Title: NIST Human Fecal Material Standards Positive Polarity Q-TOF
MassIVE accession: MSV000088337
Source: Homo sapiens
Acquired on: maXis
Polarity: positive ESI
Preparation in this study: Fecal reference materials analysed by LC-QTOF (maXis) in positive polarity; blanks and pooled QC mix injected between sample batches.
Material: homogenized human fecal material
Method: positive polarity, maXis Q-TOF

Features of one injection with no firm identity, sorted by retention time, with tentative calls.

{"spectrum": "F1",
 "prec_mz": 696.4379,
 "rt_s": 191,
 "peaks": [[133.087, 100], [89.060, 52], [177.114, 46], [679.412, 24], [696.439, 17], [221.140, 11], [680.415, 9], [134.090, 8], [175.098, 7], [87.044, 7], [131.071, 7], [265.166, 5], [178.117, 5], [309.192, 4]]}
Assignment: [M+NH4]+ of C30H62O16, probably HO-PEG15-OH, OCCOCCOCCOCCOCCOCCOCCOCCOCCOCCOCCOCCOCCOCCOCCO.
Candidates for C30H62O16 [M+NH4]+, with the chance of each: HO-PEG15-OH, OCCOCCOCCOCCOCCOCCOCCOCCOCCOCCOCCOCCOCCOCCOCCO, p=0.76; other, p=0.24
Peak formulas, by exact mass: 696.439 C30H66NO16+ (precursor); 679.412 C30H63O16+ loss of NH3; 265.166 C12H25O6+ (*CCOCCOCCOCCOCCOCCO); 221.140 C10H21O5+ (*CCOCCOCCOCCOCCO); 177.114 C8H17O4+ (*CCOCCOCCOCCO); 175.098 C8H15O4+; 133.087 C6H13O3+ (*CCOCCOCCO); 131.071 C6H11O3+; 89.060 C4H9O2+ (*CCOCCO); 87.044 C4H7O2+

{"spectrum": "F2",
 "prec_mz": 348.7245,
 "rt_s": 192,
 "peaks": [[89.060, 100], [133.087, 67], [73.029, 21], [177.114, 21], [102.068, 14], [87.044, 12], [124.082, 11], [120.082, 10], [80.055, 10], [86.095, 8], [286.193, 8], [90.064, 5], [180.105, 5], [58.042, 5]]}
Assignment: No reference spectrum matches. No formula scored well. Small ions: 89.060 C4H9O2+, 87.044 C4H7O2+, 86.095 C5H12N+, 73.029 C3H5O2+. Commonly read as 89.060 (polyethylene glycol unit), though other structures fit.

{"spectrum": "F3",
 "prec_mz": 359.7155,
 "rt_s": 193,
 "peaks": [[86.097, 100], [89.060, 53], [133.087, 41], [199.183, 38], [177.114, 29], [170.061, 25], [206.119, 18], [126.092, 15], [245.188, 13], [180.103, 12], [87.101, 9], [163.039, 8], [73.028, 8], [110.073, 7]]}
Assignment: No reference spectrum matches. No formula scored well. Small ions: 89.060 C4H9O2+, 86.097 C5H12N+, 73.028 C3H5O2+. Commonly read as 89.060 (polyethylene glycol unit), 86.097 (leucine or isoleucine immonium), though other structures fit.

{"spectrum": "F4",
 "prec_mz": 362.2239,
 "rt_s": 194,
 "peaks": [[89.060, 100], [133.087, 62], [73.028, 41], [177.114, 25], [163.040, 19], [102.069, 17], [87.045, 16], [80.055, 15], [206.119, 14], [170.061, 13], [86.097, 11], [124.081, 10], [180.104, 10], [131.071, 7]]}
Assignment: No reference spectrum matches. No formula scored well. Small ions: 89.060 C4H9O2+, 87.045 C4H7O2+, 86.097 C5H12N+, 73.028 C3H5O2+. Commonly read as 89.060 (polyethylene glycol unit), though other structures fit.

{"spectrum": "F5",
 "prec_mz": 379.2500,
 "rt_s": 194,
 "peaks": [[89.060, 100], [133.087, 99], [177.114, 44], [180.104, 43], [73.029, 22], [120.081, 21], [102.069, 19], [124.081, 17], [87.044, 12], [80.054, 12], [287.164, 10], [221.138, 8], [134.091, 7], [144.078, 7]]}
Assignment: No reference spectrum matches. No formula scored well. Small ions: 89.060 C4H9O2+, 87.044 C4H7O2+, 73.029 C3H5O2+. Commonly read as 89.060 (polyethylene glycol unit), though other structures fit.

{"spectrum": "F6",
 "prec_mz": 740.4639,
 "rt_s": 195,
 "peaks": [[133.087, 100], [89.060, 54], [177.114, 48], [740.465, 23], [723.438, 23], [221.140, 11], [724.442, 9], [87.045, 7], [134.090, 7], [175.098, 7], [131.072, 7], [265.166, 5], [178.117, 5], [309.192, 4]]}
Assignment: [M+NH4]+ of C32H66O17; best candidate, uncertain: HO-PEG16-OH, OCCOCCOCCOCCOCCOCCOCCOCCOCCOCCOCCOCCOCCOCCOCCOCCO. Likely class: Organooxygen compounds.
Candidates for C32H66O17 [M+NH4]+, with the chance of each: HO-PEG16-OH, OCCOCCOCCOCCOCCOCCOCCOCCOCCOCCOCCOCCOCCOCCOCCOCCO, p=0.69; other, p=0.31
Peak formulas, by exact mass: 740.465 C32H70NO17+ (precursor); 723.438 C32H67O17+ loss of NH3; 265.166 C12H25O6+; 221.140 C10H21O5+; 177.114 C8H17O4+; 175.098 C8H15O4+; 133.087 C6H13O3+; 131.072 C6H11O3+; 89.060 C4H9O2+; 87.045 C4H7O2+

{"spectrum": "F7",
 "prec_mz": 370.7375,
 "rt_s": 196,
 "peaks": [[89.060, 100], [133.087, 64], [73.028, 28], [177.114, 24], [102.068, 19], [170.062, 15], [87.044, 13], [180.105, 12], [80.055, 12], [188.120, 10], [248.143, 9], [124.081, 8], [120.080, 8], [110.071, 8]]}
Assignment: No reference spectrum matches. No formula scored well. Small ions: 89.060 C4H9O2+, 87.044 C4H7O2+, 73.028 C3H5O2+. Commonly read as 89.060 (polyethylene glycol unit), though other structures fit.

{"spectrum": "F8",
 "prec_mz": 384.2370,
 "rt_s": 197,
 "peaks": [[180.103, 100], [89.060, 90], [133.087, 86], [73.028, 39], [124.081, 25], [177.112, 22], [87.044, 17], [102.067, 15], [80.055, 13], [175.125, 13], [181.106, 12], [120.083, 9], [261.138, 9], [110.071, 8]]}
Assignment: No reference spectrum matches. No formula scored well. Small ions: 89.060 C4H9O2+, 87.044 C4H7O2+, 73.028 C3H5O2+. Commonly read as 89.060 (polyethylene glycol unit), though other structures fit.

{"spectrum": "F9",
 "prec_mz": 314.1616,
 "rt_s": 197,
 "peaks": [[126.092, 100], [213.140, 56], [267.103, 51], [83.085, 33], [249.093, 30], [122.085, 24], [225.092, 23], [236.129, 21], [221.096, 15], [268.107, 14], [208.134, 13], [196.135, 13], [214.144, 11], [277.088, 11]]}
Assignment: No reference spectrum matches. No formula scored well. Small ions: 83.085 C6H11+.

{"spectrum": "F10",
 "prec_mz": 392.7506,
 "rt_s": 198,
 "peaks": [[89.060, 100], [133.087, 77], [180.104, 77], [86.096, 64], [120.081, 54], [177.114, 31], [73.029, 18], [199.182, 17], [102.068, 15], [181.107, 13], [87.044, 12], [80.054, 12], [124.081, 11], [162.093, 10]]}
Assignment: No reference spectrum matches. No formula scored well. Small ions: 89.060 C4H9O2+, 87.044 C4H7O2+, 86.096 C5H12N+, 73.029 C3H5O2+. Commonly read as 89.060 (polyethylene glycol unit), 86.096 (leucine or isoleucine immonium), though other structures fit.

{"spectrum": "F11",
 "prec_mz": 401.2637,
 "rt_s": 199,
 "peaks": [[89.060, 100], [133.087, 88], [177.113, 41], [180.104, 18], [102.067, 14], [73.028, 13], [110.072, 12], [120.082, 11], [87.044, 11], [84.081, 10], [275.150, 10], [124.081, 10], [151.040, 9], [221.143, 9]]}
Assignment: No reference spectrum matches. No formula scored well. Small ions: 89.060 C4H9O2+, 87.044 C4H7O2+, 84.081 C5H10N+, 73.028 C3H5O2+. Commonly read as 89.060 (polyethylene glycol unit), though other structures fit.

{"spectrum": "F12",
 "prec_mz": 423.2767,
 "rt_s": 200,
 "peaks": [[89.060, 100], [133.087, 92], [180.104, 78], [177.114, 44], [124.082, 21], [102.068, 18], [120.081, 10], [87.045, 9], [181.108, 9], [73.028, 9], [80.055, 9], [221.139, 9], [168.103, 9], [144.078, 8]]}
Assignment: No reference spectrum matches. No formula scored well. Small ions: 89.060 C4H9O2+, 87.045 C4H7O2+, 73.028 C3H5O2+. Commonly read as 89.060 (polyethylene glycol unit), though other structures fit.

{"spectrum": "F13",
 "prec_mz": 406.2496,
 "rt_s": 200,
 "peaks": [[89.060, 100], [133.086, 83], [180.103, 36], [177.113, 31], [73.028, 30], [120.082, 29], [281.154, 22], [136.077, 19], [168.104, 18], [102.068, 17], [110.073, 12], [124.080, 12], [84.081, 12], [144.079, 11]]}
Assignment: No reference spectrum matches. No formula scored well. Small ions: 89.060 C4H9O2+, 84.081 C5H10N+, 73.028 C3H5O2+. Commonly read as 89.060 (polyethylene glycol unit), though other structures fit.

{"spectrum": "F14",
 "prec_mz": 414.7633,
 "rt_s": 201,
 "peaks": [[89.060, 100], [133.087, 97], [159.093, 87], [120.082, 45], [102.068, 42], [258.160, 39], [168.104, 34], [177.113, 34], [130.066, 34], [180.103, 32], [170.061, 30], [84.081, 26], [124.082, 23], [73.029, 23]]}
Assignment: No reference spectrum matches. No formula scored well. Small ions: 89.060 C4H9O2+, 84.081 C5H10N+, 73.029 C3H5O2+. Commonly read as 89.060 (polyethylene glycol unit), 84.081 (lysine or pipecolate immonium), though other structures fit.

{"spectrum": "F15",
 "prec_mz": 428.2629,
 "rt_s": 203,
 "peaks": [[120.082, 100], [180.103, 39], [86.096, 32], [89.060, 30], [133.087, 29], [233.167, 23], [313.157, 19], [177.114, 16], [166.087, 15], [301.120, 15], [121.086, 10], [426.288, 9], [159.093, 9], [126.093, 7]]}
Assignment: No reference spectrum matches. No formula scored well. Small ions: 89.060 C4H9O2+, 86.096 C5H12N+. Commonly read as 89.060 (polyethylene glycol unit), 86.096 (leucine or isoleucine immonium), though other structures fit.

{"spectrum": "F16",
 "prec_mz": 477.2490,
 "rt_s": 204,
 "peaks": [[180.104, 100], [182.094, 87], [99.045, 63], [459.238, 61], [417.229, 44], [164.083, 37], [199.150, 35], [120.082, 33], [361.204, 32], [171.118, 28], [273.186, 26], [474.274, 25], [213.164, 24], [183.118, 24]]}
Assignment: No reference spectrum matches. Formula candidates: C21H37N2O10+, score 0.10. Mass differences fit H2O to 459.238, C2H4O2 to 417.229.

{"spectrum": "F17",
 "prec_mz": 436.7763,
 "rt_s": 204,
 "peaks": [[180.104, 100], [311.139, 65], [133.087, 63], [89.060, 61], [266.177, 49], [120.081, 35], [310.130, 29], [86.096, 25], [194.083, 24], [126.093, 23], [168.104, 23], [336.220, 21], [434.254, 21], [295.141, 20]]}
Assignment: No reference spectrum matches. No formula scored well. Small ions: 89.060 C4H9O2+, 86.096 C5H12N+. Commonly read as 89.060 (polyethylene glycol unit), 86.096 (leucine or isoleucine immonium), though other structures fit.

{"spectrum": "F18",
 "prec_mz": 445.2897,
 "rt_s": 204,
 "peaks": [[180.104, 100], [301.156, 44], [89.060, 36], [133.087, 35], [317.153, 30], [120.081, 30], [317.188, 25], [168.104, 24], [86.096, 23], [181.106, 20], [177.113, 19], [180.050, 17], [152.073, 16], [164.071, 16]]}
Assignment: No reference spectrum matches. No formula scored well. Small ions: 89.060 C4H9O2+, 86.096 C5H12N+. Commonly read as 89.060 (polyethylene glycol unit), 86.096 (leucine or isoleucine immonium), though other structures fit.

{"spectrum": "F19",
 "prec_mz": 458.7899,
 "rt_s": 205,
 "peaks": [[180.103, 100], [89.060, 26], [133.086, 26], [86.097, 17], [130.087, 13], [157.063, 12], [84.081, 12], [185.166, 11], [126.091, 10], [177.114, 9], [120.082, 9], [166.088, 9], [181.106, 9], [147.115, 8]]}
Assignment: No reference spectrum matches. No formula scored well. Small ions: 89.060 C4H9O2+, 86.097 C5H12N+, 84.081 C5H10N+. Commonly read as 89.060 (polyethylene glycol unit), 86.097 (leucine or isoleucine immonium), though other structures fit.

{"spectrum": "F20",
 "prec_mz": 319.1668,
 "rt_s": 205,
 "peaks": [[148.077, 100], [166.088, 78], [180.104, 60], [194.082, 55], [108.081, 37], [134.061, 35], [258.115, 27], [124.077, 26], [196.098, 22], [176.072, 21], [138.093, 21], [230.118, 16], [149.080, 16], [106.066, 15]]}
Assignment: Tentative composition C17H23N2O4+.
Peak formulas, by exact mass: 258.115 C15H16NO3+ loss of C2H7NO; 230.118 C14H16NO2+ loss of C3H7NO2; 196.098 C10H14NO3+ loss of C7H9NO; 194.082 C10H12NO3+ loss of C7H11NO; 180.104 C10H14NO2+ loss of C7H9NO2; 176.072 C10H10NO2+ loss of C7H13NO2; 166.088 C9H12NO2+ loss of C8H11NO2; 148.077 C9H10NO+ loss of C8H13NO3; 138.093 C8H12NO+ loss of C9H11NO3; 134.061 C8H8NO+ loss of C9H15NO3; 124.077 C7H10NO+ loss of C10H13NO3; 108.081 C7H10N+; 106.066 C7H8N+

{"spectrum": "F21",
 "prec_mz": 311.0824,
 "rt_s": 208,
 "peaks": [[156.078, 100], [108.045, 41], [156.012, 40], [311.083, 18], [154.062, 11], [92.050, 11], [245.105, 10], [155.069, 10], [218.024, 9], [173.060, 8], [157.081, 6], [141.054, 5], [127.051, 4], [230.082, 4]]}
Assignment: [M+H]+ of C12H14N4O4S, probably Sulfadimethoxine, COc1cc(NS(=O)(=O)c2ccc(N)cc2)nc(OC)n1.
Candidates for C12H14N4O4S [M+H]+, with the chance of each: Sulfadimethoxine, COc1cc(NS(=O)(=O)c2ccc(N)cc2)nc(OC)n1, p=0.79; sulphamoprine, COc1cc(OC)nc(NS(=O)(=O)c2ccc(N)cc2)n1, p=0.09; Sulfadoxine, COc1ncnc(NS(=O)(=O)c2ccc(N)cc2)c1OC, p=0.05; other, p=0.07
Peak formulas, by exact mass: 311.083 C12H15N4O4S+ (precursor); 245.105 C12H13N4O2+ loss of H2O2S; 218.024 C6H8N3O4S+ (*S(=O)(=O)Nc1cc(OC)nc(OC)n1); 156.078 C6H10N3O2+ (*Nc1cc(OC)nc(OC)n1); 156.012 C6H6NO2S+ (*S(=O)(=O)c1ccc(N)cc1); 154.062 C6H8N3O2+ (*Nc1cc(OC)nc(OC)n1); 127.051 C5H7N2O2+ loss of C7H8N2O2S; 108.045 C6H6NO+; 92.050 C6H6N+ (*c1ccc(N)cc1)

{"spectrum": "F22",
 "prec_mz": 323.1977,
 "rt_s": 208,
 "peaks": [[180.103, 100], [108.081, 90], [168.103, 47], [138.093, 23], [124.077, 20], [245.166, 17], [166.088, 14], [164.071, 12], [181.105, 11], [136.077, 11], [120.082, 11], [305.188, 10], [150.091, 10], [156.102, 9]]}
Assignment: Tentative composition C17H27N2O4+.
Peak formulas, by exact mass: 305.188 C17H25N2O3+ loss of H2O; 245.166 C15H21N2O+ loss of C2H6O3; 180.103 C10H14NO2+ loss of C7H13NO2; 168.103 C9H14NO2+ loss of C8H13NO2; 166.088 C9H12NO2+ loss of C8H15NO2; 164.071 C9H10NO2+ loss of C8H17NO2; 156.102 C8H14NO2+ loss of C9H13NO2; 150.091 C9H12NO+ loss of C8H15NO3; 138.093 C8H12NO+ loss of C9H15NO3; 136.077 C8H10NO+ loss of C9H17NO3; 124.077 C7H10NO+ loss of C10H17NO3; 120.082 C8H10N+; 108.081 C7H10N+

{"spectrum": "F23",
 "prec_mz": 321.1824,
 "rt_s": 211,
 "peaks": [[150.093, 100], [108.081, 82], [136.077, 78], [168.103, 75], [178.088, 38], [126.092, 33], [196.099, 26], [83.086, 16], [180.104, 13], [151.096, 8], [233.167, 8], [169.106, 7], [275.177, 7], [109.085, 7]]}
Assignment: C17H25N2O4+; most likely C17H24N2O4 as [M+H]+. No structure assigned.
Peak formulas, by exact mass: 275.177 C16H23N2O2+ loss of CH2O2; 233.167 C14H21N2O+ loss of C3H4O3; 196.099 C10H14NO3+ loss of C7H11NO; 180.104 C10H14NO2+ loss of C7H11NO2; 178.088 C10H12NO2+ loss of C7H13NO2; 168.103 C9H14NO2+ loss of C8H11NO2; 150.093 C9H12NO+ loss of C8H13NO3; 136.077 C8H10NO+ loss of C9H15NO3; 126.092 C7H12NO+ loss of C10H13NO3; 108.081 C7H10N+; 83.086 C6H11+

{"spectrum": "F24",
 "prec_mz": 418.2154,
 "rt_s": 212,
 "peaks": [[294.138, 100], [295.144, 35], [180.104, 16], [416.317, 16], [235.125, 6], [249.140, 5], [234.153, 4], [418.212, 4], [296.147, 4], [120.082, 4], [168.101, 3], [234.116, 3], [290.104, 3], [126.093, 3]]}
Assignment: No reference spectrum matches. Formula candidates: C25H28N3O3+, score 0.18.

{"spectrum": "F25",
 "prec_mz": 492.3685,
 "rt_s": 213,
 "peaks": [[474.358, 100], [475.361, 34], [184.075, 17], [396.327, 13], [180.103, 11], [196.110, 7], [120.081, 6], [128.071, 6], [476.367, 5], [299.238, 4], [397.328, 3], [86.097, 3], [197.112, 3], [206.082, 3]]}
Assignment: C29H50NO5+; most likely C29H49NO5 as [M+H]+. No structure assigned.
Peak formulas, by exact mass: 474.358 C29H48NO4+ loss of H2O; 396.327 C27H42NO+ loss of C2H8O4; 184.075 C12H10NO+; 180.103 C10H14NO2+; 128.071 C6H10NO2+; 120.081 C8H10N+

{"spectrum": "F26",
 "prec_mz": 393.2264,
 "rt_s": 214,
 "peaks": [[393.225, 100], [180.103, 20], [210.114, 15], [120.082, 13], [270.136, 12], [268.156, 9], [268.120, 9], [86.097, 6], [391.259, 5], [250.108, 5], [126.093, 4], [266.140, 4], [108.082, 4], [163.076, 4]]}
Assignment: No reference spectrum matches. Formula candidates: C17H33N2O8+, score 0.25. Small ions: 108.082 C7H10N+, 86.097 C5H12N+. Commonly read as 86.097 (leucine or isoleucine immonium), though other structures fit.

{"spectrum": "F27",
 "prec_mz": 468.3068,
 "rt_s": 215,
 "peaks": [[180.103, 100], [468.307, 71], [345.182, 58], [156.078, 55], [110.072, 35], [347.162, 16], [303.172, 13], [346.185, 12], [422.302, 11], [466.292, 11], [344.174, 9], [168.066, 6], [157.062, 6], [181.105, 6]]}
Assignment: Tentative composition C24H42N3O6+.
Peak formulas, by exact mass: 468.307 C24H42N3O6+ (precursor); 422.302 C23H40N3O4+ loss of CH2O2; 180.103 C10H14NO2+; 168.066 C8H10NO3+; 157.062 C6H9N2O3+; 156.078 C6H10N3O2+; 110.072 C5H8N3+

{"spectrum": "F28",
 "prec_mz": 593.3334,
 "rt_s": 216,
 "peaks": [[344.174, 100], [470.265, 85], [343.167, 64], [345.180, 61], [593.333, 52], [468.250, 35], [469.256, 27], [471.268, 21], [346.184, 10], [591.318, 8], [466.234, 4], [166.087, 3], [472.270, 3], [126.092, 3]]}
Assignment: C33H45N4O6+; most likely C33H44N4O6 as [M+H]+. No structure assigned. Likely class: Tetrapyrroles and derivatives. A better scan would help confirm this.
Candidates for C33H44N4O6 [M+H]+, with the chance of each: CCC1=C(C)C(=O)NC1CC1=NC(=Cc2[nH]c(CC3NC(=O)C(CC)C3C)c(C)c2CCC(=O)O)C(CCC(=O)O)=C1C (in silico), p=0.10; CCC=C(C)C(Cc1[nH]c(C=C2N=C(CC3NC(=O)C(C)=C3CC)C(C)=C2CCC(=O)O)c(CCC(=O)O)c1C)NC=O, p=0.03; other, p=0.87
Peak formulas, by exact mass: 593.333 C33H45N4O6+ (precursor); 470.265 C26H36N3O5+ loss of C7H9NO; 469.256 C30H33N2O3+ loss of C3H12N2O3; 468.250 C26H34N3O5+ loss of C7H11NO

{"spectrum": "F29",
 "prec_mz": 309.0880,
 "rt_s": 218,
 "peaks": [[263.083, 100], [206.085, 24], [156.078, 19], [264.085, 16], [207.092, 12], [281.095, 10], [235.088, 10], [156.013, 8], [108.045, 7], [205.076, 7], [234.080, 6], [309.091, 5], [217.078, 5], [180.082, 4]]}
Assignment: [M+H]+ of C17H12N2O4, probably Flazin, O=C(O)c1cc2c([nH]c3ccccc32)c(-c2ccc(CO)o2)n1. Likely class: Harmala alkaloids.
Candidates for C17H12N2O4 [M+H]+, with the chance of each: Flazin, O=C(O)c1cc2c([nH]c3ccccc32)c(-c2ccc(CO)o2)n1, p=0.80; other, p=0.20
Peak formulas, by exact mass: 309.091 C17H13N2O4+ (precursor); 281.095 C16H13N2O3+ loss of CO; 263.083 C16H11N2O2+ loss of CH2O2; 235.088 C15H11N2O+ loss of C2H2O3; 217.078 C15H9N2+ loss of C2H4O4; 207.092 C14H11N2+ loss of C3H2O4; 205.076 C14H9N2+ loss of C3H4O4; 180.082 C13H10N+ loss of C4H3NO4; 108.045 C6H6NO+
